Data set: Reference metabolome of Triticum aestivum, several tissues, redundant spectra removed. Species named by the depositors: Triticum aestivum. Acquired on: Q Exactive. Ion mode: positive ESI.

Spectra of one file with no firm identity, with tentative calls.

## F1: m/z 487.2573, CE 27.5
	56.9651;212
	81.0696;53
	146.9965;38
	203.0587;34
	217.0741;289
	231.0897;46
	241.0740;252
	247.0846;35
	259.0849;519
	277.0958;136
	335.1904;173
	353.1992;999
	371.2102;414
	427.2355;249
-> Mass differences fit C2H4O2 to 427.2355. Low-mass fragments fit 81.0696 C6H9+.

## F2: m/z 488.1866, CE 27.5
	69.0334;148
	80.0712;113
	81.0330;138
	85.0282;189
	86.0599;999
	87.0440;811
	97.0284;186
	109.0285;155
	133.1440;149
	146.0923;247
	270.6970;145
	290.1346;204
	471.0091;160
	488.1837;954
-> Tentative formulas, best first: C20H30N3O11+, score 0.14. Low-mass fragments fit 146.0923 C5H12N3O2+, 109.0285 C6H5O2+, 97.0284 C5H5O2+, 87.0440 C4H7O2+, 86.0599 C4H8NO+, 85.0282 C4H5O2+, 81.0330 C5H5O+, 69.0334 C4H5O+.

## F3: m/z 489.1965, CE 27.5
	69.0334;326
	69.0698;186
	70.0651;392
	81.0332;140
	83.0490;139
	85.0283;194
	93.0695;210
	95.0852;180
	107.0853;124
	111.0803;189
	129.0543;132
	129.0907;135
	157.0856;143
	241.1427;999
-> Low-mass fragments fit 157.0856 C8H13O3+, 129.0907 C7H13O2+, 129.0543 C6H9O3+, 111.0803 C7H11O+, 107.0853 C8H11+, 95.0852 C7H11+, 93.0695 C7H9+, 85.0283 C4H5O2+, 83.0490 C5H7O+, 81.0332 C5H5O+, 70.0651 C4H8N+, 69.0698 C5H9+, 69.0334 C4H5O+.

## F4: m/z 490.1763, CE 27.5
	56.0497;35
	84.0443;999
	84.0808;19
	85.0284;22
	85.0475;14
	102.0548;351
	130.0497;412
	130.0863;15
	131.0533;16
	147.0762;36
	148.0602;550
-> Tentative formulas, best first: C30H24N3O4+, score 0.23. Low-mass fragments fit 148.0602 C5H10NO4+, 130.0497 C5H8NO3+, 102.0548 C4H8NO2+, 84.0443 C4H6NO+.

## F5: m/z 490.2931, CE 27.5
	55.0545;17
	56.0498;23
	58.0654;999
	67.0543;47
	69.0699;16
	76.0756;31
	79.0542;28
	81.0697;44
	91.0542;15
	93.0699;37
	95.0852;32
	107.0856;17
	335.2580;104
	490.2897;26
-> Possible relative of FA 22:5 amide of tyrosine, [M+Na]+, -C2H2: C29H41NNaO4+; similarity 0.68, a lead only. Tentative formulas, best first: C24H45NO7P+, score 0.87. The first would be C24H44NO7P as [M+H]+. Assuming C24H45NO7P+: fragments: 335.2580 C21H35O3+, 81.0697 C6H9+, 67.0543 C5H7+, 58.0654 C3H8N+.

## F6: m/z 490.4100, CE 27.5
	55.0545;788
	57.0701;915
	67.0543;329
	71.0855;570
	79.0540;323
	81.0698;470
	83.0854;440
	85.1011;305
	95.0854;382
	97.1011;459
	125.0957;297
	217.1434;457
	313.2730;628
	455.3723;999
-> Tentative composition C27H56NO6+.
Peaks: m/z 55.0545 C4H7+; m/z 57.0701 C4H9+; m/z 67.0543 C5H7+; m/z 71.0855 C5H11+; m/z 79.0540 C6H7+; m/z 81.0698 C6H9+; m/z 83.0854 C6H11+; m/z 85.1011 C6H13+; m/z 95.0854 C7H11+; m/z 97.1011 C7H13+; m/z 125.0957 C8H13O+; m/z 217.1434 C11H21O4+; m/z 313.2730 C19H37O3+ (C8H19NO3 lost); m/z 455.3723 C27H51O5+ (H2O + NH3 lost)

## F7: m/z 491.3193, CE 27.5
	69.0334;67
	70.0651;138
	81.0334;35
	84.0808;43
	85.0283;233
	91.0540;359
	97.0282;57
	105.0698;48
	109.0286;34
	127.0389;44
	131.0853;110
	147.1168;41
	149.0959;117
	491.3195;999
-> Low-mass fragments fit 149.0959 C10H13O+, 147.1168 C11H15+, 131.0853 C10H11+, 127.0389 C6H7O3+, 109.0286 C6H5O2+, 105.0698 C8H9+, 97.0282 C5H5O2+, 91.0540 C7H7+, 85.0283 C4H5O2+, 84.0808 C5H10N+, 81.0334 C5H5O+, 70.0651 C4H8N+, 69.0334 C4H5O+.

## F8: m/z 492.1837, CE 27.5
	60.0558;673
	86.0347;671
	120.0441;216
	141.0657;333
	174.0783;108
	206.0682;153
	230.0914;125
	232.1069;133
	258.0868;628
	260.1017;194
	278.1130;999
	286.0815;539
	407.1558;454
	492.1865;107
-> Tentative formulas, best first: C20H26N7O8+, score 0.13. Low-mass fragments fit 141.0657 C6H9N2O2+.

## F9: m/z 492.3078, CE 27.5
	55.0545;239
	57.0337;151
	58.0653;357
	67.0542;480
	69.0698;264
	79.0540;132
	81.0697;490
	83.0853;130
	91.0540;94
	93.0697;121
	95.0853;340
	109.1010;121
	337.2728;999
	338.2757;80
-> Likely formula C24H46NO7P ([M+H]+, ion C24H47NO7P+). Class: Glycerophospholipids. Estimated probability 0.82.
Chance of each structure for C24H46NO7P [M+H]+: CCCCCC=CCC=CCCCCCCCC(=O)OC(CO)COP(=O)(O)OCCNC (in silico) 0.09; CCCCCC=CCC=CCCCCCCCC(=O)OCC(O)COP(=O)(O)OCCNC (in silico) 0.06; not listed 0.85
Peaks: m/z 55.0545 C4H7+; m/z 57.0337 C3H5O+; m/z 58.0653 C3H8N+; m/z 67.0542 C5H7+; m/z 69.0698 C5H9+; m/z 79.0540 C6H7+; m/z 81.0697 C6H9+; m/z 83.0853 C6H11+; m/z 91.0540 C7H7+; m/z 93.0697 C7H9+; m/z 95.0853 C7H11+; m/z 109.1010 C8H13+; m/z 337.2728 C21H37O3+ (C3H10NO4P lost)

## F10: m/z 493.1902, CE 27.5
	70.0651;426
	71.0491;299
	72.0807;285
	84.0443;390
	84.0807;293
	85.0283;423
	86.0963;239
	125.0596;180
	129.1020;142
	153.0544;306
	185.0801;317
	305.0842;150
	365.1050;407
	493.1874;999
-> Tentative formulas, best first: C26H29N4O4S+, score 0.23. Low-mass fragments fit 153.0544 C8H9O3+, 129.1020 C6H13N2O+, 125.0596 C7H9O2+, 86.0963 C5H12N+, 85.0283 C4H5O2+, 84.0807 C5H10N+, 84.0443 C4H6NO+, 72.0807 C4H10N+, 71.0491 C4H7O+, 70.0651 C4H8N+.

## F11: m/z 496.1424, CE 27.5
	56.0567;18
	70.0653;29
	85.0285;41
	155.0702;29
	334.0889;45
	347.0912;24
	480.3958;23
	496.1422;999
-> Tentative composition C20H27NNaO12+. Estimated probability 0.57.
Peaks: m/z 70.0653 C4H8N+; m/z 85.0285 C4H5O2+; m/z 155.0702 C8H11O3+; m/z 334.0889 C14H17NNaO7+ (C6H10O5 lost); m/z 496.1422 C20H27NNaO12+ (precursor)

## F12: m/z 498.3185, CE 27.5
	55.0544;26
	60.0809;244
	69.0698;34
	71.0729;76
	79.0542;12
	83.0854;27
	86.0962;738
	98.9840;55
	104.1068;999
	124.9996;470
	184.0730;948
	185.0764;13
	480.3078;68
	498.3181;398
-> Tentatively the lipid LPC 15:0;O (C23H48NO8P, [M+H]+). Estimated probability 0.85.
Peaks: m/z 60.0809 C3H10N+; m/z 86.0962 C5H12N+; m/z 98.9840 H4O4P+; m/z 104.1068 C5H14NO+; m/z 124.9996 C2H6O4P+; m/z 184.0730 C5H15NO4P+; m/z 480.3078 C23H47NO7P+ (H2O lost); m/z 498.3181 C23H49NO8P+ (precursor)

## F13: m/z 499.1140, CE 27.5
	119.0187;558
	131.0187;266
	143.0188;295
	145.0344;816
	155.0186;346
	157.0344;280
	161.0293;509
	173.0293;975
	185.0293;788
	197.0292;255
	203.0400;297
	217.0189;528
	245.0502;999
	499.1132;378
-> Unassigned.

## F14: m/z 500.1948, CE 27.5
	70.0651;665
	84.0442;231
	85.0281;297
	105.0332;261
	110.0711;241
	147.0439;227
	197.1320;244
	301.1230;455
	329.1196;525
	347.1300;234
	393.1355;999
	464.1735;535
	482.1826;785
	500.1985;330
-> Tentative formulas, best first: C25H31N3O6P+, score 0.67; C26H31ClN3O5+, score 0.15. The first would be C25H30N3O6P as [M+H]+. Assuming C25H31N3O6P+: assigned ions: 482.1826 C25H29N3O5P+, 464.1735 C25H27N3O4P+, 393.1355 C22H22N2O3P+, 197.1320 C15H17+, 147.0439 C9H7O2+, 110.0711 C5H8N3+, 105.0332 C7H5O+, 85.0281 C4H5O2+, 84.0442 C4H6NO+, 70.0651 C4H8N+. Mass differences fit H2O to 482.1826, 2 H2O to 464.1735.

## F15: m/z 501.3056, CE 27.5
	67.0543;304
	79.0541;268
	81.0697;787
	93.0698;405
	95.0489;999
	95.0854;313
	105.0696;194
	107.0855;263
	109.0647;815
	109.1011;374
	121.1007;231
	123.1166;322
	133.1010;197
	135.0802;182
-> Likely formula C26H44O9 ([M+H]+, ion C26H45O9+). Estimated probability 0.84.
Peaks: m/z 67.0543 C5H7+; m/z 79.0541 C6H7+; m/z 81.0697 C6H9+; m/z 93.0698 C7H9+; m/z 95.0489 C6H7O+; m/z 95.0854 C7H11+; m/z 105.0696 C8H9+; m/z 107.0855 C8H11+; m/z 109.0647 C7H9O+; m/z 109.1011 C8H13+; m/z 121.1007 C9H13+; m/z 123.1166 C9H15+; m/z 133.1010 C10H13+; m/z 135.0802 C9H11O+

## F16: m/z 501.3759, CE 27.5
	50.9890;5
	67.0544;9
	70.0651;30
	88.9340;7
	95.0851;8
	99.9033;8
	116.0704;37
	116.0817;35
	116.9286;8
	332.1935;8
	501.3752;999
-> Low-mass fragments fit 116.0817 C4H10N3O+, 116.0704 C5H10NO2+, 95.0851 C7H11+, 70.0651 C4H8N+, 67.0544 C5H7+.

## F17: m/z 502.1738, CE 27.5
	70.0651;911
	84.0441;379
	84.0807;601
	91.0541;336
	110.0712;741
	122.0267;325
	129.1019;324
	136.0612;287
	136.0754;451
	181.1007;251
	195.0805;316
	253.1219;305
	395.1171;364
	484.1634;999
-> Mass differences fit H2O to 484.1634. Low-mass fragments fit 136.0754 C8H10NO+, 136.0612 C5H6N5+, 129.1019 C6H13N2O+, 110.0712 C5H8N3+, 91.0541 C7H7+, 84.0807 C5H10N+, 84.0441 C4H6NO+, 70.0651 C4H8N+.

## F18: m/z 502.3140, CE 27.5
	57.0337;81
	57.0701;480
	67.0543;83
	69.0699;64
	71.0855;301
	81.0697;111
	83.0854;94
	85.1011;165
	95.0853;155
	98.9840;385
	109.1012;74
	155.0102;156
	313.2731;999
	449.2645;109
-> Likely the lipid LPG 16:0 (C22H45O9P, [M+NH4]+). Estimated probability 0.75.
Peaks: m/z 57.0337 C3H5O+; m/z 57.0701 C4H9+; m/z 67.0543 C5H7+; m/z 69.0699 C5H9+; m/z 71.0855 C5H11+; m/z 81.0697 C6H9+; m/z 83.0854 C6H11+; m/z 85.1011 C6H13+; m/z 95.0853 C7H11+; m/z 98.9840 H4O4P+; m/z 109.1012 C8H13+; m/z 155.0102 C3H8O5P+; m/z 313.2731 C19H37O3+ (C3H12NO6P lost); m/z 449.2645 C22H42O7P+ (2 H2O + NH3 lost)

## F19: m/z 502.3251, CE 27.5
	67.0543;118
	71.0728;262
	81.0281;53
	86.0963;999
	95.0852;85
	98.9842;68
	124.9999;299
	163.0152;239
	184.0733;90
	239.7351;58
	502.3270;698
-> Low-mass fragments fit 95.0852 C7H11+, 86.0963 C5H12N+, 67.0543 C5H7+.

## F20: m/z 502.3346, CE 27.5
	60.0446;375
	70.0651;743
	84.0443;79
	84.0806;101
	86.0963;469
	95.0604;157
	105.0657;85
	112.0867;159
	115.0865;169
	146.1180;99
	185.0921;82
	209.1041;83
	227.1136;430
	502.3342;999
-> Low-mass fragments fit 115.0865 C5H11N2O+, 112.0867 C5H10N3+, 105.0657 C3H9N2O2+, 95.0604 C5H7N2+, 86.0963 C5H12N+, 84.0806 C5H10N+, 84.0443 C4H6NO+, 70.0651 C4H8N+, 60.0446 C2H6NO+.

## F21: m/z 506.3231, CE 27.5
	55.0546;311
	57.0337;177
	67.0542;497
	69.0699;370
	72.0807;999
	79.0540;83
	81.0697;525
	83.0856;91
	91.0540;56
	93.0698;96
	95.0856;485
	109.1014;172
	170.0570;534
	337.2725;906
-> [M+H]+ of C25H48NO7P; a weak lead is CCCCCC=CCC=CCCCCCCCC(=O)OC(CO)COP(=O)(O)OCCN(C)C or something close to it. Class: Glycerophospholipids. Estimated probability 0.52.
Chance of each structure for C25H48NO7P [M+H]+: CCCCCC=CCC=CCCCCCCCC(=O)OC(CO)COP(=O)(O)OCCN(C)C 0.24; CCCCCC=CCC=CCCCCCCCC(=O)OCC(O)COP(=O)(O)OCCN(C)C (in silico) 0.07; not listed 0.69
Peaks: m/z 55.0546 C4H7+; m/z 57.0337 C3H5O+; m/z 67.0542 C5H7+; m/z 69.0699 C5H9+; m/z 72.0807 C4H10N+; m/z 79.0540 C6H7+; m/z 81.0697 C6H9+; m/z 83.0856 C6H11+; m/z 91.0540 C7H7+; m/z 93.0698 C7H9+; m/z 95.0856 C7H11+; m/z 109.1014 C8H13+; m/z 170.0570 C4H13NO4P+; m/z 337.2725 C21H37O3+ (C4H12NO4P lost)

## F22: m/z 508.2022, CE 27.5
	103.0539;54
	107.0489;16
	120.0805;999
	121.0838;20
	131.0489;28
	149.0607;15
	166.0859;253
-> Low-mass fragments fit 120.0805 C8H10N+, 103.0539 C8H7+.

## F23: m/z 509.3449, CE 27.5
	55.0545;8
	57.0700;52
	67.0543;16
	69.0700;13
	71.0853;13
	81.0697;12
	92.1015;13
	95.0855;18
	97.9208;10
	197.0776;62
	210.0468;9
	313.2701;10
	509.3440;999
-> Likely formula C27H50O7 ([M+Na]+, ion C27H50NaO7+). Estimated probability 0.92.
Peaks: m/z 55.0545 C4H7+; m/z 57.0700 C4H9+; m/z 67.0543 C5H7+; m/z 69.0700 C5H9+; m/z 71.0853 C5H11+; m/z 81.0697 C6H9+; m/z 95.0855 C7H11+; m/z 197.0776 C8H14NaO4+; m/z 509.3440 C27H50NaO7+ (precursor)

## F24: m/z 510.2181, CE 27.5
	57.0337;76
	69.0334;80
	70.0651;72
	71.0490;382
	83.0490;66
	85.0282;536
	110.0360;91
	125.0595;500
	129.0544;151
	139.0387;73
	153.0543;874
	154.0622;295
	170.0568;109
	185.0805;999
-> [M+NH4]+ of C21H32O13; a weak lead is COc1cc(OC2OC(CO)C(O)C(O)C2OC2OC(C)C(O)C(O)C2O)cc(OC)c1OC or something close to it. Estimated probability 0.52.
Peaks: m/z 57.0337 C3H5O+; m/z 69.0334 C4H5O+; m/z 71.0490 C4H7O+; m/z 83.0490 C5H7O+; m/z 85.0282 C4H5O2+; m/z 125.0595 C7H9O2+; m/z 129.0544 C6H9O3+; m/z 139.0387 C7H7O3+; m/z 153.0543 C8H9O3+; m/z 154.0622 C8H10O3+•; m/z 170.0568 C8H10O4+•; m/z 185.0805 C9H13O4+

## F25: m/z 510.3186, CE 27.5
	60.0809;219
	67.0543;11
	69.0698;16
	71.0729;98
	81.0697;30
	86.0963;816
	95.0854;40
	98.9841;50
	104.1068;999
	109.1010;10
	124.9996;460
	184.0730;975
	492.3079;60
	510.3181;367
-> Tentatively the lipid LPC 16:1;O (C24H48NO8P, [M+H]+). Estimated probability 0.96.
Peaks: m/z 60.0809 C3H10N+; m/z 86.0963 C5H12N+; m/z 95.0854 C7H11+; m/z 98.9841 H4O4P+; m/z 104.1068 C5H14NO+; m/z 124.9996 C2H6O4P+; m/z 184.0730 C5H15NO4P+; m/z 492.3079 C24H47NO7P+ (H2O lost); m/z 510.3181 C24H49NO8P+ (precursor)

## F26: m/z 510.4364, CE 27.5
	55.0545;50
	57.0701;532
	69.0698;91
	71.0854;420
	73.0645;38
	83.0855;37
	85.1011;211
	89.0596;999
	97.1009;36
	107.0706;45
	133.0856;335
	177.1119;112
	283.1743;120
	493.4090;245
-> [M+NH4]+ of C27H56O7; a weak lead is CCCCCCCCCCCCCCCOCCOCCOCCOCCOCCOCCO or something close to it. Class: Organooxygen compounds. Estimated probability 0.57.
Chance of each structure for C27H56O7 [M+NH4]+: CCCCCCCCCCCCCCCOCCOCCOCCOCCOCCOCCO 0.57; not listed 0.43
Peaks: m/z 55.0545 C4H7+; m/z 57.0701 C4H9+; m/z 69.0698 C5H9+; m/z 71.0854 C5H11+; m/z 85.1011 C6H13+; m/z 107.0706 C4H11O3+; m/z 283.1743 C12H27O7+; m/z 493.4090 C27H57O7+ (NH3 lost)

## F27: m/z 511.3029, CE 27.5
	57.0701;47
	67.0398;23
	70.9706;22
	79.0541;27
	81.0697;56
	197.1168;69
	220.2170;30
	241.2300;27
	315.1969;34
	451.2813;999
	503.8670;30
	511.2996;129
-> Tentative composition C29H44NaO6+. Estimated probability 0.88.
Chance of each structure for C29H44O6 [M+Na]+: CC(=O)OC1CC2C(CCC3(C)C2CC2OC4(CCC(C)CO4)C(C)C23)C2(C)CCOC(=O)CC12 0.12; CC(=O)OC1CC(C)COC12OC1CC3C4CC(=O)C5CC(O)CCC5(C)C4CCC3(C)C1C2C 0.06; COC(=O)CCC(C)C1CCC2C3C(OC(C)=O)CC4CC(OC(C)=O)CCC4(C)C3C=CC12C 0.06; not listed 0.76
Peaks: m/z 57.0701 C4H9+; m/z 81.0697 C6H9+; m/z 197.1168 C11H17O3+; m/z 451.2813 C27H40NaO4+ (C2H4O2 lost); m/z 511.2996 C29H44NaO6+ (precursor)

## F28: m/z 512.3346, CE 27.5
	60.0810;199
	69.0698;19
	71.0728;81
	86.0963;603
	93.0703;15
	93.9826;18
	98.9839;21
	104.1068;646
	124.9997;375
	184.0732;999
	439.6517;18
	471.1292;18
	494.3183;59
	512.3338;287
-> Tentatively the lipid LPC 16:0;O (C24H50NO8P, [M+H]+). Estimated probability 0.97.
Peaks: m/z 60.0810 C3H10N+; m/z 86.0963 C5H12N+; m/z 104.1068 C5H14NO+; m/z 124.9997 C2H6O4P+; m/z 184.0732 C5H15NO4P+; m/z 512.3338 C24H51NO8P+ (precursor)

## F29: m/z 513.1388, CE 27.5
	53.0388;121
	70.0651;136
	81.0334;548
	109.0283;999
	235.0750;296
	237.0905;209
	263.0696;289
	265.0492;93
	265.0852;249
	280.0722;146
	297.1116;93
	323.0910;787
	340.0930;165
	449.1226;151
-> Mass differences fit CH2O2 + H2O to 449.1226. Low-mass fragments fit 109.0283 C6H5O2+, 81.0334 C5H5O+, 70.0651 C4H8N+, 53.0388 C4H5+.
